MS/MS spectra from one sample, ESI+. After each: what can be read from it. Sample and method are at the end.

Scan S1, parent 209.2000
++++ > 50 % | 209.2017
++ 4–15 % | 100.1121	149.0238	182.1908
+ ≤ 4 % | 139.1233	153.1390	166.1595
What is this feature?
Likely formula C13H24N2 ([M+H]+, ion C13H25N2+). (p = 0.81). Eluted at 24.0 min.
Fragment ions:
209.2017 C13H25N2+ precursor
182.1908 C12H24N+
166.1595 C11H20N+
153.1390 C9H17N2+
139.1233 C8H15N2+
100.1121 C6H14N+

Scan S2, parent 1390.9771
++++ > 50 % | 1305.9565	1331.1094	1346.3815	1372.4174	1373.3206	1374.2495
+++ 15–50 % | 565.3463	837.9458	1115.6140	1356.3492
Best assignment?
Best ion formula, uncertain: C75H142NO17P2+. This ion alone may not settle the call. Eluted at 24.5 min.

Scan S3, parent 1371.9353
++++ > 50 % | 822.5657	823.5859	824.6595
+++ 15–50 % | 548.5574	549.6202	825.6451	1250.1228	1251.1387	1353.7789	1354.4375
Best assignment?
Best ion formula, uncertain: C75H137O17P2+. This ion alone may not settle the call. Much of the strong signal is not assigned to this ion. Eluted at 24.1 min.

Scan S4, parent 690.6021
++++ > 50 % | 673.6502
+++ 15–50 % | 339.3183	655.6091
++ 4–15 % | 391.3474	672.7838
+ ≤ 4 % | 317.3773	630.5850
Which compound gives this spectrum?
Best ion formula, uncertain: C43H80NO5+. Much of the strong signal is not assigned to this ion. Eluted at 24.1 min.

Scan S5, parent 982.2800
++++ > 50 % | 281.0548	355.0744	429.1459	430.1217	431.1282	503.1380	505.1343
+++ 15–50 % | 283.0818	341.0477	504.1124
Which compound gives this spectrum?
Best ion formula, uncertain: C43H52NO25+. A better scan would help confirm this. (p = 0.68). Eluted at 24.7 min.
Fragment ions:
505.1343 C24H25O12+
504.1124 C20H24O15+•
503.1380 C31H21NO6+•
431.1282 C29H19O4+
355.0744 C11H17NO12+•
283.0818 C13H15O7+

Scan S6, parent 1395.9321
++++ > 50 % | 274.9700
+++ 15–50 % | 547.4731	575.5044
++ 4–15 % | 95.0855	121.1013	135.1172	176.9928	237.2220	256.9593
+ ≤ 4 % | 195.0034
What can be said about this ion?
Likely formula C75H138O17P2 ([M+Na]+, ion C75H138NaO17P2+). Likely class: Glycerophospholipids. (p = 0.82). Eluted at 24.6 min.
Fragment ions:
274.9700 C3H10NaO9P2+
256.9593 C3H8NaO8P2+
237.2220 C16H29O+
176.9928 C3H7NaO5P+
135.1172 C10H15+
121.1013 C9H13+
95.0855 C7H11+

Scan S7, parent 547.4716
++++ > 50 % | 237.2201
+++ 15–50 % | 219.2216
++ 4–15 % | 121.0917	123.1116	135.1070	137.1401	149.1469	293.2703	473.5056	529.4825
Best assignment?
Best ion formula, uncertain: C35H63O4+. Eluted at 24.0 min.

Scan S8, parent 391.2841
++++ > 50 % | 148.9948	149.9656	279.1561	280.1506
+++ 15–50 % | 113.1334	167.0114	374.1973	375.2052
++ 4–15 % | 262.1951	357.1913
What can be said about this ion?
Best ion formula, uncertain: C24H39O4+. Much of the strong signal is not assigned to this ion. Eluted at 24.9 min.

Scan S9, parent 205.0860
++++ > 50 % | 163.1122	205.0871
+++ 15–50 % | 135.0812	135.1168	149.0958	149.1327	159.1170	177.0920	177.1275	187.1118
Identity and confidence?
Best ion formula, uncertain: C12H13O3+. This spectrum alone may not be enough to confirm it. Eluted at 23.6 min.

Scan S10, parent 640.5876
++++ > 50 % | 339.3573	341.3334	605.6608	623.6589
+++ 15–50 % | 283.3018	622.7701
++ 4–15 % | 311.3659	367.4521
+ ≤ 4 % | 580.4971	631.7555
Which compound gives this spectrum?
Best ion formula, uncertain: C39H78NO5+. Much of the strong signal is not assigned to this ion. Eluted at 24.4 min.

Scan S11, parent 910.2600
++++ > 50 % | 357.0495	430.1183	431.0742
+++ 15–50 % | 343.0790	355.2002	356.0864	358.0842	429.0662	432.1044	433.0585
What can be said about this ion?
Best ion formula, uncertain: C40H48NO23+. (p = 0.52). Eluted at 24.3 min.
Fragment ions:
432.1044 C21H20O10+•
430.1183 C14H24NO14+
429.0662 C17H17O13+
358.0842 C22H14O5+•
357.0495 C17H11NO8+•
355.2002 C18H29NO6+•

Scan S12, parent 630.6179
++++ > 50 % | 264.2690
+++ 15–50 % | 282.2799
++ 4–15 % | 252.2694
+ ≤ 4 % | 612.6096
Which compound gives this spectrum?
Tentatively the lipid Cer 42:2;O2 (C42H81NO3, [M+H-H2O]+). (p = 0.67). Eluted at 24.6 min.
Fragment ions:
282.2799 C18H36NO+
264.2690 C18H34N+
252.2694 C17H34N+

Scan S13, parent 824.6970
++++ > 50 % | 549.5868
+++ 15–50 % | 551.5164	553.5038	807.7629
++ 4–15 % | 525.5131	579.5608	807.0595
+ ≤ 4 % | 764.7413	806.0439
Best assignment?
Best ion formula, uncertain: C49H94NO8+. Likely class: Glycerolipids. A better scan would help confirm this. (p = 0.89). Eluted at 25.2 min.

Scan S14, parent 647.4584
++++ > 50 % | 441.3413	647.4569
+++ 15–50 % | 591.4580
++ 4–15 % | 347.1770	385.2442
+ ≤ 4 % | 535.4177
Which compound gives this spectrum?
Best ion formula, uncertain: C42H64O3P+. A better scan would help confirm this. Eluted at 24.9 min.

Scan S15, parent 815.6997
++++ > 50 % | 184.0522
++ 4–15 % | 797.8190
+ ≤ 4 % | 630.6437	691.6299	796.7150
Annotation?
Likely the lipid SM 42:1;O2 (C47H95N2O6P, [M+H]+). (p = 0.73). Eluted at 24.1 min.

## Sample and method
Species: Homo sapiens
Mass spectrometer: LTQ Orbitrap Velos
Study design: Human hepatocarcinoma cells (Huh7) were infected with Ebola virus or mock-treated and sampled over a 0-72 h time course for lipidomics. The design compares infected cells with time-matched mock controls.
Preparation in this study: Lipids extracted from cell monolayers by chloroform/methanol (MPLEx); lipid phase analysed by LC-MS/MS on an LTQ Orbitrap Velos, positive mode.
This injection: extract: chloroform/methanol lipid phase (MPLEx); method: lipidomics LC-MS/MS positive mode, LTQ Orbitrap Velos; time: 0 h; material: hepatocarcinoma cell line cells; treatment: mock infection (no virus)
Study: Hepatocarcinoma cell line Lipidome response to Ebola (GNPS)
